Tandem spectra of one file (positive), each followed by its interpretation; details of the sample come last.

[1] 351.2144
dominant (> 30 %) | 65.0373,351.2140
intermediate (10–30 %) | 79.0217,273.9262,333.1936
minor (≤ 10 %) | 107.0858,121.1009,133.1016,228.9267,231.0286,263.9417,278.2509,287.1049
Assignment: By mass alone: 107.0858 C8H11+. Formula: undetermined. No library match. RT 3.4 min.

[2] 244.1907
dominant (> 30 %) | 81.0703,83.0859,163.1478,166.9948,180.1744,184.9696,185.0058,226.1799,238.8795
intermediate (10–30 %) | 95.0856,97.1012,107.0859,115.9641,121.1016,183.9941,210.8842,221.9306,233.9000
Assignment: By mass alone: 97.1012 C7H13+, 95.0856 C7H11+, 83.0859 C6H11+, 81.0703 C6H9+. Formula: undetermined. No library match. RT 3.4 min.

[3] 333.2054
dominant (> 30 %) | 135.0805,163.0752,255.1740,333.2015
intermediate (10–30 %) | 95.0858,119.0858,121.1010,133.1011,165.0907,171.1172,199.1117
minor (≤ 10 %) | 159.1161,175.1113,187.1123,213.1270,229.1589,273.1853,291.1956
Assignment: By mass alone: 171.1172 C13H15+, 135.0805 C9H11O+, 119.0858 C9H11+, 95.0858 C7H11+. Formula: undetermined. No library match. RT 3.4 min.

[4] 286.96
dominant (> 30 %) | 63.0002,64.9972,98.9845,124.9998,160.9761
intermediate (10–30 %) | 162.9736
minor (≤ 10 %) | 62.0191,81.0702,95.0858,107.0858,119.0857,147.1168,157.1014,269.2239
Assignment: By mass alone: 81.0702 C6H9+. Formula: undetermined. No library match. RT 3.4 min.

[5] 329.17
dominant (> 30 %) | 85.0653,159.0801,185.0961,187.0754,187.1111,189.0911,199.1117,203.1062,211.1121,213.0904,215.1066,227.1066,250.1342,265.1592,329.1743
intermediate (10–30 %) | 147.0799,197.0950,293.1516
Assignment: By mass alone: 85.0653 C5H9O+. Formula: undetermined. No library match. RT 3.5 min.

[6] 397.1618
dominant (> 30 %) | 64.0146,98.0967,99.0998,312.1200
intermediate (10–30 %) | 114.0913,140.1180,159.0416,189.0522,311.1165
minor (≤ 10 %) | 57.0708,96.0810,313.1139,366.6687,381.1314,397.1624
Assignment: By mass alone: 140.1180 C7H14N3+, 114.0913 C6H12NO+, 98.0967 C6H12N+, 96.0810 C6H10N+. Formula: undetermined. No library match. RT 3.5 min.

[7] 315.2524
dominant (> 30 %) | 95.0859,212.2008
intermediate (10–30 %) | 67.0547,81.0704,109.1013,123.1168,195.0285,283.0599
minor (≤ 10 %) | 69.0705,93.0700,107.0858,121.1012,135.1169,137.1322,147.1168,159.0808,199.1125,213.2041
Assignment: By mass alone: 123.1168 C9H15+, 109.1013 C8H13+, 107.0858 C8H11+, 95.0859 C7H11+, 93.0700 C7H9+, 81.0704 C6H9+, 69.0705 C5H9+, 67.0547 C5H7+. Formula: undetermined. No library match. RT 3.5 min.

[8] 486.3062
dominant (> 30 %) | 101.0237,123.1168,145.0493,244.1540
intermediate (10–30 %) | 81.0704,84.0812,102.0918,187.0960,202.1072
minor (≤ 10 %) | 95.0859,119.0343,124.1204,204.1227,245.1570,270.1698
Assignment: By mass alone: 123.1168 C9H15+, 119.0343 C4H7O4+, 102.0918 C5H12NO+, 101.0237 C4H5O3+, 84.0812 C5H10N+, 81.0704 C6H9+. Commonly read as 84.0812 (lysine or pipecolate immonium), though other structures fit. Formula: undetermined. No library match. RT 3.5 min.

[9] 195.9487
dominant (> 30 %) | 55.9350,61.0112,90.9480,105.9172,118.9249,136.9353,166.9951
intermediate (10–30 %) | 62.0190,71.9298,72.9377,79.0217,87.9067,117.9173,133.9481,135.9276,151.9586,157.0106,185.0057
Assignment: Likely inorganic or metal-containing ion. RT 3.5 min.

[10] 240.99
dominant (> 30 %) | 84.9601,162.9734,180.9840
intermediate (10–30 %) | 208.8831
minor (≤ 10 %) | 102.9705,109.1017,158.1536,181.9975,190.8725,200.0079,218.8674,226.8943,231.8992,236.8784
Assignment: Likely inorganic or metal-containing ion. RT 3.5 min.

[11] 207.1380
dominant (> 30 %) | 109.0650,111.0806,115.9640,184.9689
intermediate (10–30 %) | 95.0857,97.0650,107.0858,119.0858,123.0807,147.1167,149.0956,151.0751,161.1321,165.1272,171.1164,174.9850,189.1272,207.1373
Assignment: By mass alone: 161.1321 C12H17+, 123.0807 C8H11O+, 119.0858 C9H11+, 111.0806 C7H11O+, 109.0650 C7H9O+, 107.0858 C8H11+, 97.0650 C6H9O+, 95.0857 C7H11+. Formula: undetermined. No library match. RT 3.5 min.

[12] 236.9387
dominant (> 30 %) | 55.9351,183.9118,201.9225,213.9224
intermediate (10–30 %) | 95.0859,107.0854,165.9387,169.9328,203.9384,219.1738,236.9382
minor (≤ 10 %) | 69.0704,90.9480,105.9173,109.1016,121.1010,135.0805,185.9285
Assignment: Likely inorganic or metal-containing ion. RT 3.5 min.

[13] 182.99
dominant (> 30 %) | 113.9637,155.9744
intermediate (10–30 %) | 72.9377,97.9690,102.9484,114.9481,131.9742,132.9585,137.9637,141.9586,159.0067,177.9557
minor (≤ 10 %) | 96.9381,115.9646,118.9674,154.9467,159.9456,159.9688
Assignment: Likely inorganic or metal-containing ion. RT 3.5 min.

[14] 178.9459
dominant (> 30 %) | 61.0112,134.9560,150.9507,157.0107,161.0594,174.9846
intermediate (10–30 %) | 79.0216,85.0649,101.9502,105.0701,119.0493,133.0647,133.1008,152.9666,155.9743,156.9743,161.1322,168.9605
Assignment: Likely inorganic or metal-containing ion. RT 3.5 min.

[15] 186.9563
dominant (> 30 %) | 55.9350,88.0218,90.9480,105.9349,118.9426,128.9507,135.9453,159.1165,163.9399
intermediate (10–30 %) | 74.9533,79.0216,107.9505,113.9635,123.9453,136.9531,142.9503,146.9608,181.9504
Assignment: Likely inorganic or metal-containing ion. RT 3.5 min.

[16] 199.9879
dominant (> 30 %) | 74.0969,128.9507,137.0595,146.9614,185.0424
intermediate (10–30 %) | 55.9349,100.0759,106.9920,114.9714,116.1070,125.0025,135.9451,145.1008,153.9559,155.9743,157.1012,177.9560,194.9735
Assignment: Likely iron adduct ion: FeC5H8N2O3+. This scan alone may not settle the call. RT 3.6 min.

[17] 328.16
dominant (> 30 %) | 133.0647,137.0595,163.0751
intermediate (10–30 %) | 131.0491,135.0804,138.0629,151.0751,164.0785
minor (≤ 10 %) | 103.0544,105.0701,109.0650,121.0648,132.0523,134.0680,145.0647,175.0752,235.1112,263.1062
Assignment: By mass alone: 121.0648 C8H9O+, 105.0701 C8H9+, 103.0544 C8H7+. Formula: undetermined. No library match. RT 3.6 min.

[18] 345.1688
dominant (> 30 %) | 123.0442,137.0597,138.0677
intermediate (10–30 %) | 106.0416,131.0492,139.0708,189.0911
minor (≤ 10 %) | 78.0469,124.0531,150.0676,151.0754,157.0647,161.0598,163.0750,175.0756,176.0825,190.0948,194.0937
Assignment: By mass alone: 123.0442 C7H7O2+. Formula: undetermined. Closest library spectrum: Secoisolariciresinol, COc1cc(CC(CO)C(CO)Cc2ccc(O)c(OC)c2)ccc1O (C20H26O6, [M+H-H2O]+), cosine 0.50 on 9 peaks; too weak to name it. RT 3.6 min.

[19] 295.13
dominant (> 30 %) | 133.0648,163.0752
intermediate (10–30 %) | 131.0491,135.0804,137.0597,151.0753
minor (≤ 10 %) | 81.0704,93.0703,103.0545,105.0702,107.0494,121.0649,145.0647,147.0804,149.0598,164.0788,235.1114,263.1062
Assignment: By mass alone: 135.0804 C9H11O+, 121.0649 C8H9O+, 105.0702 C8H9+, 103.0545 C8H7+. Formula: undetermined. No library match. RT 3.6 min.

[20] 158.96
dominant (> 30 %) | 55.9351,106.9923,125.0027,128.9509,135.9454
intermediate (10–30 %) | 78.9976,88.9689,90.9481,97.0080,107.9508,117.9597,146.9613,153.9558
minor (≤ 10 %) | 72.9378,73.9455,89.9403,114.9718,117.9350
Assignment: Likely inorganic or metal-containing ion. RT 3.6 min.

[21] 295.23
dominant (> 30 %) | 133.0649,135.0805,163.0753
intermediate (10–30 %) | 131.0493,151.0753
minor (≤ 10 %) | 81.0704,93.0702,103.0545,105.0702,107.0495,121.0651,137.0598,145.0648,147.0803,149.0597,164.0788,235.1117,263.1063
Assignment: Formula: undetermined. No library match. RT 3.6 min.

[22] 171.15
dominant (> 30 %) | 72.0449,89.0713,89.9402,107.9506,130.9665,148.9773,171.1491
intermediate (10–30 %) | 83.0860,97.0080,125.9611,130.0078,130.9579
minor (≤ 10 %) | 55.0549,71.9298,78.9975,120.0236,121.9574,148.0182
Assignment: By mass alone: 89.0713 C3H9N2O+, 83.0860 C6H11+, 72.0449 C3H6NO+, 55.0549 C4H7+. Formula: undetermined. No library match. RT 3.6 min.

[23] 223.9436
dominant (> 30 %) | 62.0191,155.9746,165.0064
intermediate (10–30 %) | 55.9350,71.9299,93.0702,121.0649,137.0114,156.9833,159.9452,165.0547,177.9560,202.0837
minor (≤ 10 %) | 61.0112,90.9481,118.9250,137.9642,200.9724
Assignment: Likely inorganic or metal-containing ion. This scan alone may not settle the call. RT 3.6 min.

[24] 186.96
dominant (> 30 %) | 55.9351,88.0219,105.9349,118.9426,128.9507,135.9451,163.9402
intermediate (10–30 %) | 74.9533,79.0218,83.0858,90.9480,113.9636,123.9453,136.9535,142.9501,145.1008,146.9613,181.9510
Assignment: Likely inorganic or metal-containing ion. RT 3.6 min.

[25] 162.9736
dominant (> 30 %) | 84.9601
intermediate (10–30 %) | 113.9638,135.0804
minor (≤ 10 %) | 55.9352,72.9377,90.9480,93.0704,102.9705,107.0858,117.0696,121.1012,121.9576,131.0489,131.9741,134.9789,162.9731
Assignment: Likely inorganic or metal-containing ion. RT 3.6 min.

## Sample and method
Source: Euphorbiaceae
MS platform: Q-Exactive Plus
Preparation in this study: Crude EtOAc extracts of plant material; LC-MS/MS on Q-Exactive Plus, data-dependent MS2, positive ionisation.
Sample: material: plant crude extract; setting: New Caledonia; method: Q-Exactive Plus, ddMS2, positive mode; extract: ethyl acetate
Data set: New Caledonian Euphorbiaceae part2
